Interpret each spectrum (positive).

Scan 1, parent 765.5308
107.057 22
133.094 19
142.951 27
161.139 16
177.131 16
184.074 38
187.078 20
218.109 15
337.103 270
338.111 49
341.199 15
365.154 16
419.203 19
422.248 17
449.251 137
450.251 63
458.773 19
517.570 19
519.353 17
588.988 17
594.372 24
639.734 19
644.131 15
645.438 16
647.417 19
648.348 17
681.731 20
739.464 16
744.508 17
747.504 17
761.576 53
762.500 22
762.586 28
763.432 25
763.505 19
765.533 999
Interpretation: Tentative composition C38H78NaO13+. Another ion of the same compound would help confirm this. RT = 6.9 min

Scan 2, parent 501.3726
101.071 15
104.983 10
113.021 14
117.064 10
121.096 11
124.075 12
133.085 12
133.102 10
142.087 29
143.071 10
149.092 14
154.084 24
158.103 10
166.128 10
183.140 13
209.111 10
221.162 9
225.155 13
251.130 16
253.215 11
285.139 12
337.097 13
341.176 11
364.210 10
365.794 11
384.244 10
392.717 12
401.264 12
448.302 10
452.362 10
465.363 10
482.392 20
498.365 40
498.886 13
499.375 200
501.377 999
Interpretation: Small ions: 149.092 C5H13N2O3+, 142.087 C7H12NO2+, 101.071 C4H9N2O+. RT = 7.0 min

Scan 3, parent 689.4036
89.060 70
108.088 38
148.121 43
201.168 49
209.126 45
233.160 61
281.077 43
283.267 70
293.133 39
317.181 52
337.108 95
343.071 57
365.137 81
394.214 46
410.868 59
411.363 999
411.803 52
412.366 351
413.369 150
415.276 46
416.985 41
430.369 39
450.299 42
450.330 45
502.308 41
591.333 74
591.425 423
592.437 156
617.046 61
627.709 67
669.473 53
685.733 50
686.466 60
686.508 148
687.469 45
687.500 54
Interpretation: Tentative composition C35H62O11P+. Confidence 0.82. RT = 7.1 min.
Peak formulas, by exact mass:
m/z 592.437 C35H60O7+•
m/z 591.425 C35H59O7+ (loss of H3PO4)
m/z 591.333 C29H52O10P+ (loss of C6H10O)
m/z 411.363 C29H47O+
m/z 337.108 C20H17O5+
m/z 281.077 C10H18O7P+
m/z 89.060 C4H9O2+

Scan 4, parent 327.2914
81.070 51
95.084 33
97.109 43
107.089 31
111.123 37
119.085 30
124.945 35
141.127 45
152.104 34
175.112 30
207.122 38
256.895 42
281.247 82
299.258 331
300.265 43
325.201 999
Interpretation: Tentative composition C20H39O3+. This scan alone may not settle the call. Much of the strong signal is not assigned to this ion. RT = 7.7 min

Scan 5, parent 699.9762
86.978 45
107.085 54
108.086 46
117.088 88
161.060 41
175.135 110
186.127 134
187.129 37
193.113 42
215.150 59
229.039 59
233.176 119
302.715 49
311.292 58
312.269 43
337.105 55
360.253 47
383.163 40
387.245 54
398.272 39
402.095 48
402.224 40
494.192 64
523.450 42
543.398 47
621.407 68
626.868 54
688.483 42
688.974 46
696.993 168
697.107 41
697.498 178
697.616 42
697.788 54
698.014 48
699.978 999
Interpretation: Small ions: 107.085 C8H11+. RT = 8.0 min

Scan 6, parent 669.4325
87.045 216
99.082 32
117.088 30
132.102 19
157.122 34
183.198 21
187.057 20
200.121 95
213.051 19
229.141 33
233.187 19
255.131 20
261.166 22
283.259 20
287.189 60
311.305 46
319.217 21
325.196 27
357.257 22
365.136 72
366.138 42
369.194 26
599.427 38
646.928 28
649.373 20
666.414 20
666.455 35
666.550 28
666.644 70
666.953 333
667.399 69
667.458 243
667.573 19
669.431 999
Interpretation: Small ions: 132.102 C6H14NO2+, 87.045 C4H7O2+. RT = 8.3 min

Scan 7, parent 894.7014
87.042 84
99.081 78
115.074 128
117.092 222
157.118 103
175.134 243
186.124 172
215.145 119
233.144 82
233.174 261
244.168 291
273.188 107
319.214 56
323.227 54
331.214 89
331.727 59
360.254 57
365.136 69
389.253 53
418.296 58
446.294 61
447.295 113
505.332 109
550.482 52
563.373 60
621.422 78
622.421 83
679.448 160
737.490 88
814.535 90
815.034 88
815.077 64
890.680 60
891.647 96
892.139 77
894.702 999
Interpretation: Tentative composition C50H97NNaO10+. Another ion of the same compound would help confirm this. RT = 9.2 min

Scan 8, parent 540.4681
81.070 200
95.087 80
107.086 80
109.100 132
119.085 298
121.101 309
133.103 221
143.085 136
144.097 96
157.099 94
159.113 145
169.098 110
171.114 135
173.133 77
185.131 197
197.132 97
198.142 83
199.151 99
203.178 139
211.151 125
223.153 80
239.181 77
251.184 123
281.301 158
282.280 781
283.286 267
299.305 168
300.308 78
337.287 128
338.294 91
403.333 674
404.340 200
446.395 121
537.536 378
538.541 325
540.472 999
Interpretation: Small ions: 173.133 C13H17+, 143.085 C11H11+, 121.101 C9H13+, 119.085 C9H11+, 107.086 C8H11+, 81.070 C6H9+. RT = 9.5 min

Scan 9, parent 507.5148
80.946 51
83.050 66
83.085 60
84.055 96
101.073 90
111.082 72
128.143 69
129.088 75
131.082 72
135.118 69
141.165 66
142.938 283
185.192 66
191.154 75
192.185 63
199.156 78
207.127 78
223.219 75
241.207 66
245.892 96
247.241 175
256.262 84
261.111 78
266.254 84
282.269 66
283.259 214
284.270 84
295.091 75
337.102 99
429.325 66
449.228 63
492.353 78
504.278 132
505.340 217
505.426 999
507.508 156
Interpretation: Small ions: 128.143 C8H18N+, 83.085 C6H11+, 83.050 C5H7O+. RT = 9.6 min

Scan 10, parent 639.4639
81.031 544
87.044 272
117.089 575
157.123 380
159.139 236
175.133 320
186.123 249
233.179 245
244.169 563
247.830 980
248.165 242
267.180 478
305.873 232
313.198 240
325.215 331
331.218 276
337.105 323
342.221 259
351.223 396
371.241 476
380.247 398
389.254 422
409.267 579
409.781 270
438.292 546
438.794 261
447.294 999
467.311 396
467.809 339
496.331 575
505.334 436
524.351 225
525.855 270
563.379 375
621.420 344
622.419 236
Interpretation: Small ions: 157.123 C9H17O2+, 87.044 C4H7O2+. RT = 9.8 min

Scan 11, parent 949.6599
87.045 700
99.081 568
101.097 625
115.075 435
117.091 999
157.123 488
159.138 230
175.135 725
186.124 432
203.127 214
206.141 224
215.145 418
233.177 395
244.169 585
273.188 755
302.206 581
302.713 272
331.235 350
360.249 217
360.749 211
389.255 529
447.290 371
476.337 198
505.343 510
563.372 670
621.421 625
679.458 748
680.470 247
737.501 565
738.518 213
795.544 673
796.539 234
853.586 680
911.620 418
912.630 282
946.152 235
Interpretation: Small ions: 159.138 C9H19O2+, 157.123 C9H17O2+, 101.097 C6H13O+, 99.081 C6H11O+, 87.045 C4H7O2+. RT = 9.8 min

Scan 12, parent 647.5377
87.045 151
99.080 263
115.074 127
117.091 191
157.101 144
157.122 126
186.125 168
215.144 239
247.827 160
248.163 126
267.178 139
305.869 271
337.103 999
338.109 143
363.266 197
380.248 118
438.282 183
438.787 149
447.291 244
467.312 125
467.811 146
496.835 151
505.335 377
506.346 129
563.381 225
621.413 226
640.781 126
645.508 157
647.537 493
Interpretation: Small ions: 157.101 C12H13+, 87.045 C4H7O2+. RT = 9.9 min

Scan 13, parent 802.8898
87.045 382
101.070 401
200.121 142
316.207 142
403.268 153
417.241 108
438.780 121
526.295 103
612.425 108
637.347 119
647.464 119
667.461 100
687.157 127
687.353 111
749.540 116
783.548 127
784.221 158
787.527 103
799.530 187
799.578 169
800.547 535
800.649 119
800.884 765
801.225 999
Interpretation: Small ions: 101.070 C4H9N2O+, 87.045 C4H7O2+. RT = 10.2 min

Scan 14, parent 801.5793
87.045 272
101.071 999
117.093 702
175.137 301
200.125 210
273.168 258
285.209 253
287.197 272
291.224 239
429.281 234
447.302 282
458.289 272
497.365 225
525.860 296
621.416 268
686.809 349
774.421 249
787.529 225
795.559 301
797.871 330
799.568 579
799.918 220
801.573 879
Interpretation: Small ions: 101.071 C4H9N2O+, 87.045 C4H7O2+. RT = 10.4 min

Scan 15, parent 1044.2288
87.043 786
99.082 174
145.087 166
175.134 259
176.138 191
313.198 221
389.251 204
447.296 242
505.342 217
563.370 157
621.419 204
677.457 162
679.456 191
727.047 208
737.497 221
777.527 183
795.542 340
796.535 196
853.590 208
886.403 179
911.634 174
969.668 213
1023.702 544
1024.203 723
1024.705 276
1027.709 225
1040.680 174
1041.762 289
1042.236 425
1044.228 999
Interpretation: Small ions: 145.087 C7H13O3+, 87.043 C4H7O2+. RT = 10.4 min

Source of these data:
Organism: Homo sapiens
Instrument: maXis
Material: feces
Study: Danone fermentation study
